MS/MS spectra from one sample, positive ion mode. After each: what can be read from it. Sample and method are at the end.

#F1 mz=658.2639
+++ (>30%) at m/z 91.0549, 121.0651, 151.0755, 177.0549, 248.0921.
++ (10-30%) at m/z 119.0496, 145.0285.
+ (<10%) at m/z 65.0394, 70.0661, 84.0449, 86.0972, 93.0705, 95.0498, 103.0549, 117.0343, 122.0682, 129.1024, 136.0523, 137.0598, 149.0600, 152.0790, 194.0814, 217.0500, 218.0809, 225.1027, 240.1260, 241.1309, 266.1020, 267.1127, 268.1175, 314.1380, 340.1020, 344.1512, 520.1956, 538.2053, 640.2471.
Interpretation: Fragments with one fitting formula: 151.0755 C9H11O2+, 137.0598 C8H9O2+, 121.0651 C8H9O+, 103.0549 C8H7+, 93.0705 C7H9+. Collision energy 27.5.

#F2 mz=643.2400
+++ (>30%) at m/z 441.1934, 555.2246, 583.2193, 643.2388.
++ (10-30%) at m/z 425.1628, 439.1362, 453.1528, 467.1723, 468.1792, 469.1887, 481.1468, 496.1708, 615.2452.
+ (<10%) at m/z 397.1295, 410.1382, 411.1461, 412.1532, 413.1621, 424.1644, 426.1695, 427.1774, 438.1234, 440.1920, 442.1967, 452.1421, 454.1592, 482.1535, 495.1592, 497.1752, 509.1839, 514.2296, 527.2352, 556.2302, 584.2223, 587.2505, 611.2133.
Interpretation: Ion C34H35N4O9+, likely [M+H]+ of C34H34N4O9; structure open. Collision energy 27.5.
Peak assignments: 411.1461 C24H19N4O3+; 425.1628 C27H23NO4+•; 441.1934 C26H25N4O3+; 453.1528 C23H23N3O7+•; 467.1723 C27H23N4O4+ (C7H12O5 lost); 469.1887 C27H25N4O4+ (C7H10O5 lost); 496.1708 C25H26N3O8+ (C9H9NO lost); 555.2246 C31H31N4O6+ (C3H4O3 lost); 583.2193 C32H31N4O7+ (C2H4O2 lost); 615.2452 C33H35N4O8+ (CO lost); 643.2388 C34H35N4O9+ (precursor)

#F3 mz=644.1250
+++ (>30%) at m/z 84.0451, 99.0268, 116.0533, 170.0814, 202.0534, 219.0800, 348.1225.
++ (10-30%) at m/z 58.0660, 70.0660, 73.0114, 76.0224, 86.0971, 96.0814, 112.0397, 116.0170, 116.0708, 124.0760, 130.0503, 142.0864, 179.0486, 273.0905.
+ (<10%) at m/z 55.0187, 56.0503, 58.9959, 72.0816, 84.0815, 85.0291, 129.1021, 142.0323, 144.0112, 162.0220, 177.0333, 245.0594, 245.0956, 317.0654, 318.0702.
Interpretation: Fragments with one fitting formula: 170.0814 C8H12NO3+, 142.0864 C7H12NO2+, 130.0503 C5H8NO3+, 129.1021 C6H13N2O+, 124.0760 C7H10NO+, 116.0708 C5H10NO2+, 112.0397 C5H6NO2+, 96.0814 C6H10N+. Collision energy 27.5.

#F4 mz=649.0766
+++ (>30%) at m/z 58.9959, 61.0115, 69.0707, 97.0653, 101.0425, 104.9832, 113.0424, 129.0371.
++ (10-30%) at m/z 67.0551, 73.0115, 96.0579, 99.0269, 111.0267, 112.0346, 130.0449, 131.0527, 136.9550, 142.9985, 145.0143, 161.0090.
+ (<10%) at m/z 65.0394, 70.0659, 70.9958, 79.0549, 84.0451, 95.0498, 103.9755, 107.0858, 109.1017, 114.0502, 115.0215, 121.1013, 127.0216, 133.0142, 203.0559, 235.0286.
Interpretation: Fragments with one fitting formula: 97.0653 C6H9O+, 95.0498 C6H7O+. Collision energy 27.5.

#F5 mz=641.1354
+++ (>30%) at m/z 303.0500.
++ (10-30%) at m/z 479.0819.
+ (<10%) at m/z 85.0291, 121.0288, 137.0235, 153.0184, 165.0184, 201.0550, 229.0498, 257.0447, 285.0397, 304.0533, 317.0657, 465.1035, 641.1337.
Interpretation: Tentatively Nelumboside, O=C(O)C1OC(Oc2c(-c3ccc(O)c(O)c3)oc3cc(O)cc(O)c3c2=O)C(O)C(O)C1OC1OC(CO)C(O)C(O)C1O or a related isomer (C27H28O18, [M+H]+). Collision energy 27.5.
Peak assignments: 229.0498 C13H9O4+; 303.0500 C15H11O7+; 317.0657 C16H13O7+; 465.1035 C21H21O12+ (C6H8O6 lost); 479.0819 C21H19O13+ (C6H10O5 lost); 641.1337 C27H29O18+ (precursor)

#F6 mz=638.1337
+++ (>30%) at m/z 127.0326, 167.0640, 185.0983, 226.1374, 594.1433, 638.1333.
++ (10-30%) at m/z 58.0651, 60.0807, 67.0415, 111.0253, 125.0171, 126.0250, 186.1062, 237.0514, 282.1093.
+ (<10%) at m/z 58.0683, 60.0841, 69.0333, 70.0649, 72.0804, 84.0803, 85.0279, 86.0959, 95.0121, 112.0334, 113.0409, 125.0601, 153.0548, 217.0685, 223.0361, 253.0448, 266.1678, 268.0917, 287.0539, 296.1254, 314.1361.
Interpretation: Neutral losses: CO2 to 594.1433. Fragments with one fitting formula: 125.0601 C7H9O2+, 70.0649 C4H8N+, 60.0807 C3H10N+, 58.0651 C3H8N+. Collision energy 27.5.

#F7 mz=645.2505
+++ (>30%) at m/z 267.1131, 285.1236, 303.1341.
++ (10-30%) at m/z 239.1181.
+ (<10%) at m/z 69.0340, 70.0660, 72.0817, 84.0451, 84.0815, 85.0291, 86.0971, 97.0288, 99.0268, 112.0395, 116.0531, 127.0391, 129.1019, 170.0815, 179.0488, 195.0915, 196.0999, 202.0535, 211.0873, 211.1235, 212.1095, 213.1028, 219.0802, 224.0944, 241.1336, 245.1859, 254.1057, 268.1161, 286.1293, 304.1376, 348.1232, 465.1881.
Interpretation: Tentative formulas, best first: C28H41N2O15+ (score 0.32, explains 74%). Collision energy 27.5.

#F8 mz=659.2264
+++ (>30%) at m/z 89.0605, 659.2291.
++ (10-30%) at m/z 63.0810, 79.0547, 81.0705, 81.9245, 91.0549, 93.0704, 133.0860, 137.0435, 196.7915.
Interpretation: Fragments with one fitting formula: 133.0860 C6H13O3+, 93.0704 C7H9+, 79.0547 C6H7+. Often a marker: 133.0860 (polyethylene glycol unit); isomers are possible. Collision energy 27.5.

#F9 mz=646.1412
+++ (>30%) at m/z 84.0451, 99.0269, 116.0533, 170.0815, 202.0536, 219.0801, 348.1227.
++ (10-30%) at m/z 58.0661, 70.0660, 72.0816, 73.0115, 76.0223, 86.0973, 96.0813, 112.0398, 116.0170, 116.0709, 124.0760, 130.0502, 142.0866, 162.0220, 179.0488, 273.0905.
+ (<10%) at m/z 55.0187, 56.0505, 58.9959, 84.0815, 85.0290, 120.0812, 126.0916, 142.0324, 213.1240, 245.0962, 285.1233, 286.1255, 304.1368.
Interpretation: Fragments with one fitting formula: 170.0815 C8H12NO3+, 142.0866 C7H12NO2+, 130.0502 C5H8NO3+, 126.0916 C7H12NO+, 124.0760 C7H10NO+, 116.0709 C5H10NO2+, 112.0398 C5H6NO2+, 96.0813 C6H10N+, 85.0290 C4H5O2+. Collision energy 27.5.

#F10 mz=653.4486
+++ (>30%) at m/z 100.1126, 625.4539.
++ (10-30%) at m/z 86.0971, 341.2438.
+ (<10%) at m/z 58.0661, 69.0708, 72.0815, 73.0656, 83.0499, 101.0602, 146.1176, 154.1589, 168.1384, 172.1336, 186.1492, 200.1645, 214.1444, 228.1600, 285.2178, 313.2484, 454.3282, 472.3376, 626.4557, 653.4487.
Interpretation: Tentatively Sporidesmolide II, CCC(C)C1N=C(O)C(C(C)C)OC(=O)C(CC(C)C)N(C)C(=O)C(C(C)C)N=C(O)C(C(C)C)OC(=O)C(CC(C)C)N=C1O or a related isomer (C34H60N4O8, [M+H]+). Likely class: Peptidomimetics. Collision energy 27.5.
Peak assignments: 58.0661 C3H8N+; 86.0971 C5H12N+; 100.1126 C6H14N+; 228.1600 C12H22NO3+; 285.2178 C15H29N2O3+; 313.2484 C17H33N2O3+; 341.2438 C18H33N2O4+; 472.3376 C24H46N3O6+ (C10H15NO2 lost); 625.4539 C33H61N4O7+ (CO lost); 653.4487 C34H61N4O8+ (precursor)
Possible structures for C34H60N4O8 [M+H]+ (probability): Sporidesmolide II, CCC(C)C1N=C(O)C(C(C)C)OC(=O)C(CC(C)C)N(C)C(=O)C(C(C)C)N=C(O)C(C(C)C)OC(=O)C(CC(C)C)N=C1O 0.62; CC(C)CC1NC(=O)C(C(C)C)NC(=O)C(C(C)C)OC(=O)C(CC(C)C)N(C)C(=O)C(C(C)C)NC(=O)C(CC(C)C)OC1=O 0.08; not listed 0.30

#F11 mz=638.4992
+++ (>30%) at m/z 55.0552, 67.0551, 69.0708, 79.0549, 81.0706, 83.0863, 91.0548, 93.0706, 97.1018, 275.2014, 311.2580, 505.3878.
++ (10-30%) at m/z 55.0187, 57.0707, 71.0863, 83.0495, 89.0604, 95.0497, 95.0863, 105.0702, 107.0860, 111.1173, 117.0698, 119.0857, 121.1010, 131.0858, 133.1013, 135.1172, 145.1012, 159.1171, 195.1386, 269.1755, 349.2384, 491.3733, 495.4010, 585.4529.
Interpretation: The ion is C37H68NO7+. Collision energy 27.5.
Peak assignments: 55.0187 C3H3O+; 55.0552 C4H7+; 57.0707 C4H9+; 67.0551 C5H7+; 69.0708 C5H9+; 71.0863 C5H11+; 79.0549 C6H7+; 81.0706 C6H9+; 83.0495 C5H7O+; 83.0863 C6H11+; 91.0548 C7H7+; 93.0706 C7H9+; 95.0497 C6H7O+; 95.0863 C7H11+; 97.1018 C7H13+; 105.0702 C8H9+; 107.0860 C8H11+; 111.1173 C8H15+; 117.0698 C9H9+; 119.0857 C9H11+; 121.1010 C9H13+; 131.0858 C10H11+; 133.1013 C10H13+; 135.1172 C10H15+; 145.1012 C11H13+; 159.1171 C12H15+; 195.1386 C12H19O2+; 269.1755 C15H25O4+; 275.2014 C18H27O2+; 311.2580 C19H35O3+; 349.2384 C21H33O4+; 491.3733 C30H51O5+ (C7H17NO2 lost); 585.4529 C37H61O5+ (2 H2O + NH3 lost)

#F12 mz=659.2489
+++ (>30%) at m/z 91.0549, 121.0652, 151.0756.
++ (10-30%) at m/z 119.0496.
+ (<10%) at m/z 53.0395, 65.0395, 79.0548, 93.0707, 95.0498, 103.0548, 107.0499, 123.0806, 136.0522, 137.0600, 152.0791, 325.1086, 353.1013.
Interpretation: Fragments with one fitting formula: 151.0756 C9H11O2+, 121.0652 C8H9O+, 103.0548 C8H7+. Collision energy 27.5.

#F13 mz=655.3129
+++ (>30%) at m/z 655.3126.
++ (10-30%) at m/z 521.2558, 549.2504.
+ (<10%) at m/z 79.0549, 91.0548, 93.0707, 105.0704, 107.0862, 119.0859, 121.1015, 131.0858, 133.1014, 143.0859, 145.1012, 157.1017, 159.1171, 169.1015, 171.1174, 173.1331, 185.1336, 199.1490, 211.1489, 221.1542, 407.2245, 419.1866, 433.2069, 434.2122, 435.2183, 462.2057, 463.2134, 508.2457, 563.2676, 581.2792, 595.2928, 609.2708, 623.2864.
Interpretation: Ion formula probably C37H43N4O7+. Collision energy 27.5.
Peak assignments: 79.0549 C6H7+; 91.0548 C7H7+; 93.0707 C7H9+; 105.0704 C8H9+; 107.0862 C8H11+; 119.0859 C9H11+; 121.1015 C9H13+; 131.0858 C10H11+; 133.1014 C10H13+; 143.0859 C11H11+; 145.1012 C11H13+; 157.1017 C12H13+; 159.1171 C12H15+; 169.1015 C13H13+; 171.1174 C13H15+; 173.1331 C13H17+; 185.1336 C14H17+; 199.1490 C15H19+; 211.1489 C16H19+; 221.1542 C14H21O2+; 407.2245 C27H27N4+; 434.2122 C30H28NO2+; 508.2457 C28H34N3O6+ (C9H9NO lost); 521.2558 C32H33N4O3+ (C5H10O4 lost); 549.2504 C33H33N4O4+ (C4H10O3 lost); 581.2792 C36H39NO6+•; 595.2928 C35H39N4O5+ (C2H4O2 lost); 609.2708 C35H37N4O6+ (C2H6O lost); 623.2864 C36H39N4O6+ (CH4O lost); 655.3126 C37H43N4O7+ (precursor)

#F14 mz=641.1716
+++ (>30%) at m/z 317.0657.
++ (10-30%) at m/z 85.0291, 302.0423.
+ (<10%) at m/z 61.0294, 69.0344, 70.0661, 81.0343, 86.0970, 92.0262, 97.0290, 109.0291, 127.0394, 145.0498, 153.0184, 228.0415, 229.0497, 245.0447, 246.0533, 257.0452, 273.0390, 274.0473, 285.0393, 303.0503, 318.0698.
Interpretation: Ion C28H33O17+, likely [M+H]+ of C28H32O17; structure open. Likely class: Flavonoids. Collision energy 27.5.
Peak assignments: 85.0291 C4H5O2+; 97.0290 C5H5O2+; 153.0184 C7H5O4+; 285.0393 C15H9O6+; 302.0423 C15H10O7+•; 317.0657 C16H13O7+
Possible structures for C28H32O17 [M+H]+ (probability): Isorhamnetin 3-gentiobioside, COc1cc(-c2oc3cc(O)cc(O)c3c(=O)c2OC2OC(COC3OC(CO)C(O)C(O)C3O)C(O)C(O)C2O)ccc1O 0.30; Isorhamnetin 3-sophoroside, COc1cc(-c2oc3cc(O)cc(O)c3c(=O)c2OC2OC(CO)C(O)C(O)C2OC2OC(CO)C(O)C(O)C2O)ccc1O 0.09; RH-Mpap, COc1cc(O)c2c(=O)c(OC3OC(CO)C(O)C(O)C3OC3OC(CO)C(O)C(O)C3O)c(-c3ccc(O)c(O)c3)oc2c1 0.03; not listed 0.58

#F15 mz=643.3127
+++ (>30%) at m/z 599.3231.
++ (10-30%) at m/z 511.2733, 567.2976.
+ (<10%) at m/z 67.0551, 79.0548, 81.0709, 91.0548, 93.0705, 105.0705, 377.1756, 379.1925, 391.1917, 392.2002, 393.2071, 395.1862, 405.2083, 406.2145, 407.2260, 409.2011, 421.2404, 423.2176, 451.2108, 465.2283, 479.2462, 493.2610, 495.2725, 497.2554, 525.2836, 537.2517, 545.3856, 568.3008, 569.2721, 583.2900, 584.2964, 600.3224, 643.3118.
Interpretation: Ion formula probably C36H43N4O7+. Collision energy 27.5.
Peak assignments: 67.0551 C5H7+; 79.0548 C6H7+; 81.0709 C6H9+; 409.2011 C25H29O5+; 511.2733 C33H37NO4+•; 567.2976 C34H39N4O4+ (C2H4O3 lost); 599.3231 C35H43N4O5+ (CO2 lost); 643.3118 C36H43N4O7+ (precursor)

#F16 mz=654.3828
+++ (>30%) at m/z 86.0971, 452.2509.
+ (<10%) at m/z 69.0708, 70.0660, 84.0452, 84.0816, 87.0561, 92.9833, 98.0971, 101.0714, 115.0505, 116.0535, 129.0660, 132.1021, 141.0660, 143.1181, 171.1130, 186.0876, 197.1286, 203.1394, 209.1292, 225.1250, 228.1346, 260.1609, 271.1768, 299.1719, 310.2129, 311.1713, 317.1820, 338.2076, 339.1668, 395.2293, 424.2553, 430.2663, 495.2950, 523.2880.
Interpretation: Ion formula probably C30H52N7O9+. Collision energy 27.5.
Peak assignments: 69.0708 C5H9+; 84.0452 C4H6NO+; 86.0971 C5H12N+; 101.0714 C4H9N2O+; 132.1021 C6H14NO2+; 141.0660 C6H9N2O2+; 171.1130 C8H15N2O2+; 186.0876 C7H12N3O3+; 197.1286 C10H17N2O2+; 203.1394 C9H19N2O3+; 228.1346 C10H18N3O3+; 299.1719 C13H23N4O4+; 317.1820 C13H25N4O5+; 338.2076 C17H28N3O4+; 452.2509 C21H34N5O6+; 523.2880 C24H39N6O7+ (C6H13NO2 lost)

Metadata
Organism listed for the study: Allium macrostemon
Instrument: Q Exactive
Data set: Reference metabolome of Allium macrostemon, several tissues, redundant spectra removed
